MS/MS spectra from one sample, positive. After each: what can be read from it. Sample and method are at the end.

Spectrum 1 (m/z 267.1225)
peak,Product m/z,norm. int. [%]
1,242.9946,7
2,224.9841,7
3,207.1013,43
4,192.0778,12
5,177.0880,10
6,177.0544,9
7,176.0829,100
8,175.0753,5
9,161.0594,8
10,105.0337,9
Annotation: Formula: undetermined. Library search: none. Elutes at 2.6 min.

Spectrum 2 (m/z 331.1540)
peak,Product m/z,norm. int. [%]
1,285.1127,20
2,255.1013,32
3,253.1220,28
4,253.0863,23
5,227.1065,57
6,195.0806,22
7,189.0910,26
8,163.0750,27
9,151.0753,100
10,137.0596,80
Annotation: Formula: undetermined. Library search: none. Elutes at 2.7 min.

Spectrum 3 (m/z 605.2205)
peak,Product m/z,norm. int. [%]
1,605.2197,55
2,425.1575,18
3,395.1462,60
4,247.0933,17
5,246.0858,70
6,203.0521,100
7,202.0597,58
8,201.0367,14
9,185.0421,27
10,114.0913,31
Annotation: By mass alone: 114.0913 C6H12NO+. Formula: undetermined. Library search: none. Elutes at 2.7 min.

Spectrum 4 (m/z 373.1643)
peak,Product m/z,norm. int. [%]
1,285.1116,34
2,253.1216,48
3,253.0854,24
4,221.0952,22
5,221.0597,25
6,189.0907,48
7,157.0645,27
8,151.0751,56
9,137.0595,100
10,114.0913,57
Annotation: By mass alone: 114.0913 C6H12NO+. Formula: undetermined. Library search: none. Elutes at 2.7 min.

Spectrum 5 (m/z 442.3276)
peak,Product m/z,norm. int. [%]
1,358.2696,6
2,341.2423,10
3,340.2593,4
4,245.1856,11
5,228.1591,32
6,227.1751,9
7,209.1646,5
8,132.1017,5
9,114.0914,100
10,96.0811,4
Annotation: By mass alone: 114.0914 C6H12NO+. Formula: undetermined. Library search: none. Elutes at 2.7 min.

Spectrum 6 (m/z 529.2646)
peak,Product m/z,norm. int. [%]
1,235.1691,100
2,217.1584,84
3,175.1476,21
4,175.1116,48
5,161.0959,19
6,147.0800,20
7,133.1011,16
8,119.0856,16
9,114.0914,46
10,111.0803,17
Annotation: By mass alone: 133.1011 C10H13+, 119.0856 C9H11+, 114.0914 C6H12NO+. Formula: undetermined. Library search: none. Elutes at 2.7 min.

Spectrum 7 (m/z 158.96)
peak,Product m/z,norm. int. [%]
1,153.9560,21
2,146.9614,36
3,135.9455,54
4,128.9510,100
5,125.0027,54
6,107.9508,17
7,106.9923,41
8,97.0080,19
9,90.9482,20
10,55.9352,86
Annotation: Likely inorganic or metal-containing ion. (p = 0.80). Elutes at 2.7 min.

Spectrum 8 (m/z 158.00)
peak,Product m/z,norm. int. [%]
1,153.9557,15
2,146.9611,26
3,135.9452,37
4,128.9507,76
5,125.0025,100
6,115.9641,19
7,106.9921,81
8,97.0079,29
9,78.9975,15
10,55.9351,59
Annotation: Likely inorganic or metal-containing ion. (p = 0.80). Elutes at 2.7 min.

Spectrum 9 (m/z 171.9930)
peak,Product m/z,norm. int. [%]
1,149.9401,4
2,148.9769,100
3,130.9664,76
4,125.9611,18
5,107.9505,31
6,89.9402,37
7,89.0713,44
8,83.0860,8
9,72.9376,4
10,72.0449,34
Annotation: Likely inorganic or metal-containing ion. (p = 0.80). Elutes at 2.7 min.

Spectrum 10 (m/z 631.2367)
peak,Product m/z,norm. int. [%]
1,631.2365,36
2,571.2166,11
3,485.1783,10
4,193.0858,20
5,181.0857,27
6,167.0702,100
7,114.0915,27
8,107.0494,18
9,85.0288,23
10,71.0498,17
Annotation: By mass alone: 114.0915 C6H12NO+, 107.0494 C7H7O+, 85.0288 C4H5O2+, 71.0498 C4H7O+. Formula: undetermined. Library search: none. Elutes at 2.8 min.

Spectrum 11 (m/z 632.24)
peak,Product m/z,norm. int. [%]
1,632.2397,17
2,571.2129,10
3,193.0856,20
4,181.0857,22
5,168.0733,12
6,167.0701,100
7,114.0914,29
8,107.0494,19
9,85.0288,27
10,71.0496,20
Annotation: C30H40NaO13+; most likely C30H40O13 as [M+Na]+. No structure assigned. Class: Lignan glycosides. What was isolated is the M+1 isotope of that ion. (p = 0.91). Elutes at 2.8 min.

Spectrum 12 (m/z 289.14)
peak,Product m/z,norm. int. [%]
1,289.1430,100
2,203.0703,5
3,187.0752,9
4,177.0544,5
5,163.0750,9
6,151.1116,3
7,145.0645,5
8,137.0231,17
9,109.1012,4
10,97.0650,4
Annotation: By mass alone: 109.1012 C8H13+, 97.0650 C6H9O+. Formula: undetermined. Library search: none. Elutes at 2.8 min.

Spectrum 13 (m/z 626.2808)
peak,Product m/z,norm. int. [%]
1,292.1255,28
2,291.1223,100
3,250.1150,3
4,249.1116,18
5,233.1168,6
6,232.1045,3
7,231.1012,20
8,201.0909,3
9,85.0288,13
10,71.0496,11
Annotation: By mass alone: 85.0288 C4H5O2+, 71.0496 C4H7O+. Formula: undetermined. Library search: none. Elutes at 2.8 min.

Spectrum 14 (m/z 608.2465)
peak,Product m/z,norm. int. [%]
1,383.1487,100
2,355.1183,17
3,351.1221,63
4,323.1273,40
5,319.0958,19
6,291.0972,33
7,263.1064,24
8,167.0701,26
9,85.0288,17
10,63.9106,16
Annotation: By mass alone: 85.0288 C4H5O2+. Formula: undetermined. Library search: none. Elutes at 2.8 min.

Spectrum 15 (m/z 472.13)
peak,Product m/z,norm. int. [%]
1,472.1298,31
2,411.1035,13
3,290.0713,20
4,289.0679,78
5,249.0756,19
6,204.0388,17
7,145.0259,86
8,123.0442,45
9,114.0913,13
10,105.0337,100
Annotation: By mass alone: 123.0442 C7H7O2+, 114.0913 C6H12NO+. Formula: undetermined. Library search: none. Elutes at 2.8 min.

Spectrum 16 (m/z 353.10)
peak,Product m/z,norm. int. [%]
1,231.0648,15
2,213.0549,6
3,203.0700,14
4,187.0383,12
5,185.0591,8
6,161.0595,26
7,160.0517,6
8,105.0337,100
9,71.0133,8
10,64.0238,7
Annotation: By mass alone: 71.0133 C3H3O2+. Formula: undetermined. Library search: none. Elutes at 2.8 min.

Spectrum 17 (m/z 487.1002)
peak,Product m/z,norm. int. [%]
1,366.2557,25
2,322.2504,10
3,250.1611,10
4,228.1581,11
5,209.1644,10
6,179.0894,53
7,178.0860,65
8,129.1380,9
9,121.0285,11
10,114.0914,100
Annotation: By mass alone: 114.0914 C6H12NO+. Formula: undetermined. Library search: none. Elutes at 2.8 min.

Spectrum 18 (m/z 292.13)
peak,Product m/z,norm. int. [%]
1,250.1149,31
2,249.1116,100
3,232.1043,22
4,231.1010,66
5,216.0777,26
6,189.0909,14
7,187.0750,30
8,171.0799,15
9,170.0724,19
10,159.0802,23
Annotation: Reads as calcium adduct ion (CaC10H24N2O5+). (p = 0.55). Elutes at 2.8 min.

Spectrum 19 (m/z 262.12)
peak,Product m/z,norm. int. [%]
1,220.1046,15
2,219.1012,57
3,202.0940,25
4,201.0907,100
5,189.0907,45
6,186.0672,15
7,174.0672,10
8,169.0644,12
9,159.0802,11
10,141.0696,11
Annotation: Reads as calcium adduct ion (CaC9H22N2O4+). (p = 0.58). Elutes at 2.8 min.

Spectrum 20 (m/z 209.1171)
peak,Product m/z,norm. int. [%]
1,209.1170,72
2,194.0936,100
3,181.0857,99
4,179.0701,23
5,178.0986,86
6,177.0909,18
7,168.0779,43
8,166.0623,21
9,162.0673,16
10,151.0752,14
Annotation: Formula: undetermined. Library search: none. Elutes at 2.8 min.

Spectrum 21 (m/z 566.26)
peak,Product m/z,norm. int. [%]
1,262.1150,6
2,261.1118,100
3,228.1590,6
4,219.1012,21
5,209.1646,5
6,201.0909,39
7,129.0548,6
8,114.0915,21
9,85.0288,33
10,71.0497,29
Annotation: By mass alone: 129.0548 C6H9O3+, 114.0915 C6H12NO+, 85.0288 C4H5O2+, 71.0497 C4H7O+. Formula: undetermined. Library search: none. Elutes at 2.8 min.

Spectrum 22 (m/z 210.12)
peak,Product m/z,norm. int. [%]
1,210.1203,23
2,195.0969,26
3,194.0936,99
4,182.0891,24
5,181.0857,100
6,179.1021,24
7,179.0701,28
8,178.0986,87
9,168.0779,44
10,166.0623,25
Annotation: The ion is C12H17O3+. What was isolated is the M+1 isotope of that ion. (p = 0.97). Elutes at 2.8 min.

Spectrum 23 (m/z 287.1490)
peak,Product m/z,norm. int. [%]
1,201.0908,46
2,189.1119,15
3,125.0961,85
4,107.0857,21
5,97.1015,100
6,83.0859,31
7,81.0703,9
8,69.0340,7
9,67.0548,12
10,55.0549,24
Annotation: By mass alone: 125.0961 C8H13O+, 107.0857 C8H11+, 97.1015 C7H13+, 83.0859 C6H11+, 81.0703 C6H9+, 69.0340 C4H5O+, 67.0548 C5H7+, 55.0549 C4H7+. Formula: undetermined. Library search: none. Elutes at 2.9 min.

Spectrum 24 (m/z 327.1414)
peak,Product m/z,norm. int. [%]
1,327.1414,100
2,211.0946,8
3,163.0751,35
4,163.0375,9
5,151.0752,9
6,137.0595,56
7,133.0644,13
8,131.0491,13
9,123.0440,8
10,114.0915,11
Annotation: By mass alone: 123.0440 C7H7O2+, 114.0915 C6H12NO+. Formula: undetermined. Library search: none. Elutes at 2.9 min.

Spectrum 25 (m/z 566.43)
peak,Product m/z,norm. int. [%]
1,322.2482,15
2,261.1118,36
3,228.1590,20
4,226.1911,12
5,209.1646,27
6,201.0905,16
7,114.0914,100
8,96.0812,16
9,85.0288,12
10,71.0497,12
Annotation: By mass alone: 114.0914 C6H12NO+, 96.0812 C6H10N+, 85.0288 C4H5O2+, 71.0497 C4H7O+. Formula: undetermined. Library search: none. Elutes at 2.9 min.

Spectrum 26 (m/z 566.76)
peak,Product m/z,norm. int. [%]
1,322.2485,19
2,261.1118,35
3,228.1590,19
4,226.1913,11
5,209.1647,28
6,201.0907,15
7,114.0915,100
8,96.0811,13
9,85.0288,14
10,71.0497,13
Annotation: By mass alone: 114.0915 C6H12NO+, 96.0811 C6H10N+, 85.0288 C4H5O2+, 71.0497 C4H7O+. Formula: undetermined. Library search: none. Elutes at 2.9 min.

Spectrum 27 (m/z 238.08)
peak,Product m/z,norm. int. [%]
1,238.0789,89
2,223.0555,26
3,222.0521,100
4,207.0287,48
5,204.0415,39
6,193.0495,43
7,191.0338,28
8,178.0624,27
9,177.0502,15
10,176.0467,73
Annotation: Best ion formula, uncertain: C12H13O5+. What was isolated is the M+1 isotope of that ion. (p = 0.66). Elutes at 2.9 min.

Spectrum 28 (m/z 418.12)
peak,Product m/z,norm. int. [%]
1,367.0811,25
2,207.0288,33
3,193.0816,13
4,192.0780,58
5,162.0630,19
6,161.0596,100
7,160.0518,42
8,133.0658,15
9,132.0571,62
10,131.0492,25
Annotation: [M+H]+ of C21H20O9; a weak lead is Cleomiscosin C, COc1cc(C2Oc3c(OC)cc4ccc(=O)oc4c3OC2CO)cc(OC)c1O or something close to it. What was isolated is the M+1 isotope of that ion. (p = 0.50). Elutes at 2.9 min.

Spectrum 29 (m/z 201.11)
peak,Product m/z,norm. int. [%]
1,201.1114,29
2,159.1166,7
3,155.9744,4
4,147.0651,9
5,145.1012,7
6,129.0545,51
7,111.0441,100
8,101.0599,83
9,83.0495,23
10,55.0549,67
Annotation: Possibly a dimer of the ion at 101.0599. Formula: undetermined. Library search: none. Elutes at 2.9 min.

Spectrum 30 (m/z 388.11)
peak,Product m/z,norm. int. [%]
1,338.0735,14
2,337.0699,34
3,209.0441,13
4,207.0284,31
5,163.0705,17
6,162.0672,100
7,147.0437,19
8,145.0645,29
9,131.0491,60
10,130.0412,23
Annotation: [M+H]+ of C20H18O8; probably Cleomiscosin A, COc1cc(C2Oc3c(OC)cc4ccc(=O)oc4c3OC2CO)ccc1O or a near isomer. What was isolated is the M+1 isotope of that ion. (p = 0.75). Elutes at 2.9 min.

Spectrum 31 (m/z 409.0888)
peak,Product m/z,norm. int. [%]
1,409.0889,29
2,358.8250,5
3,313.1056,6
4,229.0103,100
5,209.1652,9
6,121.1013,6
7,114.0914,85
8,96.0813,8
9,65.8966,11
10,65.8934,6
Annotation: By mass alone: 114.0914 C6H12NO+, 96.0813 C6H10N+. Formula: undetermined. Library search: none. Elutes at 2.9 min.

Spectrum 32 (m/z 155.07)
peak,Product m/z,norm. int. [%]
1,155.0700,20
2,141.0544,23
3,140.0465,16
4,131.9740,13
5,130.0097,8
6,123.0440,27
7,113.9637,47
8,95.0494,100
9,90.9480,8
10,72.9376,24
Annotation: By mass alone: 95.0494 C6H7O+. Formula: undetermined. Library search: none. Elutes at 2.9 min.

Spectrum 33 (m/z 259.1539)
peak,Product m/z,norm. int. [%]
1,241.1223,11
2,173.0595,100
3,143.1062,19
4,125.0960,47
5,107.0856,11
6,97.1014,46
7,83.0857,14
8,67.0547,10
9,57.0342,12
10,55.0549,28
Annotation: By mass alone: 107.0856 C8H11+, 97.1014 C7H13+, 83.0857 C6H11+, 67.0547 C5H7+, 57.0342 C3H5O+, 55.0549 C4H7+. Formula: undetermined. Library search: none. Elutes at 3.0 min.

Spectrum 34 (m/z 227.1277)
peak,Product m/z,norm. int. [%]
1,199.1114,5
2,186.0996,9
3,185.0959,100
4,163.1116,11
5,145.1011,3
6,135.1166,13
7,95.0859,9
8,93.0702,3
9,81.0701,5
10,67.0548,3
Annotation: By mass alone: 135.1166 C10H15+, 95.0859 C7H11+. Formula: undetermined. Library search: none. Elutes at 3.0 min.

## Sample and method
Organism or sample type: Euphorbiaceae
Acquired on: Q-Exactive Plus
Preparation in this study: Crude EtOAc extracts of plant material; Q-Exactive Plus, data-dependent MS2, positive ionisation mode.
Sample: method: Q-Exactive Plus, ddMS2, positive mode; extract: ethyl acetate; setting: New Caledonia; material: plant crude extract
Data set: New Caledonian Euphorbiaceae part1
Tags: euphorbiaceae, new-caledonia
